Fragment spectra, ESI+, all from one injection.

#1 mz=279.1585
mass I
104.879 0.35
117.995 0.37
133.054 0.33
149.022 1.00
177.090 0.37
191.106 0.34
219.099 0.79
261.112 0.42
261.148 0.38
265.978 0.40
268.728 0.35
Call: C16H23O4+; most likely C16H22O4 as [M+H]+. No structure assigned. tR 7.6 min.

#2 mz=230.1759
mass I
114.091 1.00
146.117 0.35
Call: Small ions: 146.117 C7H16NO2+, 114.091 C6H12NO+. tR 8.5 min.

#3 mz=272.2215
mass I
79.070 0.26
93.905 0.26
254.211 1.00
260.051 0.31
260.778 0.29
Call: Ion formula C15H30NO3+; adduct and structure open. tR 7.8 min.

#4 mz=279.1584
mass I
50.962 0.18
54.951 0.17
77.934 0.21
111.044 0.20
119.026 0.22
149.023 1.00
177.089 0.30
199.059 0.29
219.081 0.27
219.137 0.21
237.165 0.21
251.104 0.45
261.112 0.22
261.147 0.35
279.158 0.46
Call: Ion formula C16H23O4+; adduct and structure open. tR 8.0 min.

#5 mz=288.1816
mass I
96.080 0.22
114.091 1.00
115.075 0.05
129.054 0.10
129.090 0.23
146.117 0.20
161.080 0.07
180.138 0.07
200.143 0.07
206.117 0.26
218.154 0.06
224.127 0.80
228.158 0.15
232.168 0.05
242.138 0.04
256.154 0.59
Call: Small ions: 146.117 C7H16NO2+, 129.090 C7H13O2+, 129.054 C6H9O3+, 115.075 C6H11O2+, 114.091 C6H12NO+, 96.080 C6H10N+. tR 8.8 min.

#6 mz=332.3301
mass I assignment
119.085 0.95 C9H11+
212.236 0.27 C14H30N+ (loss of C9H12)
332.329 1.00 C23H42N+ precursor
Call: [M]+ of C23H42N; probably dodecyl-[(4-ethylphenyl)methyl]-dimethylazanium, CCCCCCCCCCCC[N+](C)(C)Cc1ccc(CC)cc1 or a near isomer. Likely class: Benzene and substituted derivatives. tR 9.2 min.
Possible structures for C23H42N [M]+ (probability): dodecyl-[(4-ethylphenyl)methyl]-dimethylazanium, CCCCCCCCCCCC[N+](C)(C)Cc1ccc(CC)cc1: 0.72 | other: 0.28

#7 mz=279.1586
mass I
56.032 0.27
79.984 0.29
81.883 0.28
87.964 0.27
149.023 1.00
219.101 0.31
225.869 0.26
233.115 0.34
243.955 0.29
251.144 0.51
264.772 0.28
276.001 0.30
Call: C16H23O4+; most likely C16H22O4 as [M+H]+. No structure assigned. tR 8.2 min.

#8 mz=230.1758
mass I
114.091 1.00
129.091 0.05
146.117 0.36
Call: Small ions: 146.117 C7H16NO2+, 129.091 C7H13O2+, 114.091 C6H12NO+. tR 7.6 min.

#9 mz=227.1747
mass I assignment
50.947 0.01
96.080 0.03 C6H10N+ (loss of C6H13NO2)
100.111 0.01 C6H14N+ (loss of C6H9NO2)
109.128 0.01
110.864 0.01
114.090 0.03 C6H12NO+ (loss of C6H11NO)
169.062 0.01
199.110 0.03
209.164 0.17 C12H21N2O+ (loss of H2O)
227.175 1.00 C12H23N2O2+ precursor
Call: C12H23N2O2+; most likely C12H22N2O2 as [M+H]+. No structure assigned. tR 7.7 min.
Possible structures for C12H22N2O2 [M+H]+ (probability): 1,8-diazacyclotetradeca-7,14-diene-7,14-diol, OC1=NCCCCCC(O)=NCCCCC1: 0.11 | 1,8-diazacyclotetradecane-2,7-dione, O=C1CCCCC(=O)NCCCCCCN1: 0.05 | other: 0.84

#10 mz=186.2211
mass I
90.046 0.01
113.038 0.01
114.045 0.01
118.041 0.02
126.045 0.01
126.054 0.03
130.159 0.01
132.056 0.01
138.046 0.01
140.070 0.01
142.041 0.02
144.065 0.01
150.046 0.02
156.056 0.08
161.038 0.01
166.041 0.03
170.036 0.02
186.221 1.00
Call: Ion formula C12H28N+; adduct and structure open. A better scan would help confirm this. tR 8.0 min.

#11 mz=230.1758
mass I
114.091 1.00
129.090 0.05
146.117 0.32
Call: Small ions: 146.117 C7H16NO2+, 114.091 C6H12NO+. tR 7.8 min.

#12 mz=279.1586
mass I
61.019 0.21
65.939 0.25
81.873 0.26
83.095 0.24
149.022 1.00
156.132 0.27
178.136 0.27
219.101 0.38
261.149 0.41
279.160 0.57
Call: C16H23O4+; most likely C16H22O4 as [M+H]+. No structure assigned. tR 8.5 min.

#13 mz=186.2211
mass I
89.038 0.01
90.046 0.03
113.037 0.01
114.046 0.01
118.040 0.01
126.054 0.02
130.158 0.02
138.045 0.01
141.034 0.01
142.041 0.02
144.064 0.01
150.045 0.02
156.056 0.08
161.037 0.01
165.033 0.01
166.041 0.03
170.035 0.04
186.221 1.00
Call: Ion formula C12H28N+; adduct and structure open. A better scan would help confirm this. tR 7.7 min.

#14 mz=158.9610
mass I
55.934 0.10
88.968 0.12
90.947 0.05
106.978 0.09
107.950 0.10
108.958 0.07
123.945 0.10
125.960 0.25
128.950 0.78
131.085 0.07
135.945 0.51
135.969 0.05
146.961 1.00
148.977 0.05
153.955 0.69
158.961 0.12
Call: Likely inorganic or metal-containing ion. tR 8.1 min.

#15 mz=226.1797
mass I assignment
57.939 0.01
152.105 0.04 C9H14NO+ (loss of C4H10O)
163.128 0.01
163.147 0.03 C12H19+ (loss of CH5NO2)
165.943 0.01
167.107 0.04 C10H15O2+ (loss of C3H9N)
180.173 0.03 C12H22N+ (loss of CH2O2)
183.233 0.01
194.116 0.05
194.153 0.02 C12H20NO+ (loss of CH4O)
198.184 0.03 C12H24NO+ (loss of CO)
220.080 0.01
220.905 0.01
226.179 1.00 C13H24NO2+ precursor
Call: Best ion formula, uncertain: C13H24NO2+. tR 8.4 min.

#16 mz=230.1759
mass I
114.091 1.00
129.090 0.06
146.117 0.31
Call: Small ions: 146.117 C7H16NO2+, 129.090 C7H13O2+, 114.091 C6H12NO+. tR 8.9 min.

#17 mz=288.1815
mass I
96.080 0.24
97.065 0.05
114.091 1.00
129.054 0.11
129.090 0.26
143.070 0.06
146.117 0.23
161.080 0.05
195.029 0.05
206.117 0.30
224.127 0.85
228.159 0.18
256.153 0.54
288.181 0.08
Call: Mass differences fit C2H4O2 to 228.159. Small ions: 161.080 C7H13O4+, 146.117 C7H16NO2+, 129.090 C7H13O2+, 129.054 C6H9O3+, 114.091 C6H12NO+, 96.080 C6H10N+. tR 8.0 min.

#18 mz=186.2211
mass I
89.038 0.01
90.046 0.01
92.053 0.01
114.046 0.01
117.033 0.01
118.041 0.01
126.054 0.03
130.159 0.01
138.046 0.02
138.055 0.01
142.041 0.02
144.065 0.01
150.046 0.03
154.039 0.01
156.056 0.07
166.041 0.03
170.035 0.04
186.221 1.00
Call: Ion formula C12H28N+; adduct and structure open. A better scan would help confirm this. tR 8.1 min.

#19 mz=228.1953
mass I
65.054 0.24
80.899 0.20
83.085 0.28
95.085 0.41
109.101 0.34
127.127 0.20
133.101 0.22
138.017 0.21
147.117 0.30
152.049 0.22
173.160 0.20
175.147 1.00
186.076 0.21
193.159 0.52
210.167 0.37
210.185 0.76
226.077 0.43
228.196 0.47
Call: Ion formula C13H26NO2+; adduct and structure open. tR 8.4 min.

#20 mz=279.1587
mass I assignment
110.109 0.20
134.013 0.18
136.092 0.17
149.023 0.76 C8H5O3+ (loss of C8H18O)
151.111 0.18 C10H15O+ (loss of C6H8O3)
160.900 0.19
176.962 0.18
179.074 0.20
199.086 0.19
201.090 0.19 C13H13O2+ (loss of C3H10O2)
219.101 0.22 C13H15O3+ (loss of C3H8O)
219.138 0.28 C14H19O2+ (loss of C2H4O2)
234.806 0.20
261.113 0.19
261.148 0.42 C16H21O3+ (loss of H2O)
279.158 1.00 C16H23O4+ precursor
Call: C16H23O4+; most likely C16H22O4 as [M+H]+. No structure assigned. Likely class: Benzene and substituted derivatives. tR 8.2 min.

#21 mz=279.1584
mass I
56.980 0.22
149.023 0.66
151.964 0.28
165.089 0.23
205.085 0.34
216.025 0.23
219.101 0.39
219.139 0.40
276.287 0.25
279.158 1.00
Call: Tentatively Dibutyl phthalate, CCCCOC(=O)c1ccccc1C(=O)OCCCC or a related isomer (C16H22O4, [M+H]+). tR 7.7 min.

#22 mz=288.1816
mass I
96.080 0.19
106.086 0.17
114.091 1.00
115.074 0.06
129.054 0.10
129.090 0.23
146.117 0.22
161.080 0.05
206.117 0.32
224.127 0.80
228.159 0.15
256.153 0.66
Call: Small ions: 146.117 C7H16NO2+, 129.090 C7H13O2+, 129.054 C6H9O3+, 115.074 C6H11O2+, 114.091 C6H12NO+, 106.086 C4H12NO2+, 96.080 C6H10N+. tR 7.6 min.

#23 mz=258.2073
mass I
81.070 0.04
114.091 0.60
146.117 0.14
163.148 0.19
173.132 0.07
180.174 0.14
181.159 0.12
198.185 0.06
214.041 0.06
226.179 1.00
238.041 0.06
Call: Mass differences fit CH4O to 226.179. Small ions: 146.117 C7H16NO2+, 114.091 C6H12NO+. tR 8.1 min.

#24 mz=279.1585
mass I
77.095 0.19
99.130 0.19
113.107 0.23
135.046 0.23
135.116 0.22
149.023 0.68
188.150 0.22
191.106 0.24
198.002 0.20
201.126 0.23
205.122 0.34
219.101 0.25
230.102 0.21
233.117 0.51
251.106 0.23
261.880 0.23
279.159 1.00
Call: Ion formula C16H23O4+; adduct and structure open. tR 7.4 min.

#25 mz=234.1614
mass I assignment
83.085 0.08 C6H11+ (loss of C6H14ClNO)
95.085 0.03 C7H11+ (loss of C5H14ClNO)
97.101 0.09 C7H13+ (loss of C5H12ClNO)
100.075 0.04 C5H10NO+ (loss of C7H15Cl)
107.085 0.04 C8H11+ (loss of C4H14ClNO)
111.080 0.04 C7H11O+ (loss of C5H14ClN)
114.091 0.06 C6H12NO+ (loss of C6H13Cl)
121.100 0.03 C9H13+ (loss of C3H12ClNO)
125.095 0.05 C8H13O+ (loss of C4H12ClN)
128.106 0.03 C7H14NO+ (loss of C5H11Cl)
139.111 0.02
163.147 0.21
181.158 0.13
190.040 0.03
198.184 0.21 C12H24NO+ (loss of HCl)
214.039 0.03
222.045 0.04
234.161 1.00 C12H25ClNO+ precursor
Call: Best ion formula, uncertain: C12H25ClNO+. tR 8.8 min.

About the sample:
Source given for the study: environmental samples
Acquired on: Q Exactive
Material: deep seawater dissolved organic matter
Setting: Eastern Tropical North Pacific, deep water (>500 m)
Study: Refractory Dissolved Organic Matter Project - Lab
Keywords: dissolved organic matter
